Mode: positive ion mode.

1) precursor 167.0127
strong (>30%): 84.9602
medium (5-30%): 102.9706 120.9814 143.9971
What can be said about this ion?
Likely calcium adduct ion: CaC5H7N2O2+. Confidence 0.89. It comes off at 8.5 min.

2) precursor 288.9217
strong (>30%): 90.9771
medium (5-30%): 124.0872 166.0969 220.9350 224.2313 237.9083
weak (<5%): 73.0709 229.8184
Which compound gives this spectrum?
Reads as inorganic or metal-containing ion. Confidence 0.80. It comes off at 8.4 min.

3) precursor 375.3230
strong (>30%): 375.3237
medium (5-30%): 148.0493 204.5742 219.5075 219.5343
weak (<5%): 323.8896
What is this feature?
The ion is C23H44NaO2+. This ion alone may not settle the call. It comes off at 6.3 min.

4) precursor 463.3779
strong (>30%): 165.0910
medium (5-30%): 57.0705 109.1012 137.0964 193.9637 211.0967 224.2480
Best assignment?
Ion formula probably C29H51O4+. Confidence 0.78. It comes off at 6.9 min.
Peak assignments: m/z 57.0705 C4H9+; m/z 109.1012 C8H13+; m/z 137.0964 C9H13O+; m/z 165.0910 C10H13O2+; m/z 211.0967 C11H15O4+

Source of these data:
Listed for the study as a whole: Botrytis cinerea, Bacillus subtilis
Instrument: Q Exactive HF
Method: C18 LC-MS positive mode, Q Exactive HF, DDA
Project: Botrytis-Bacillus - Interaction
Accession: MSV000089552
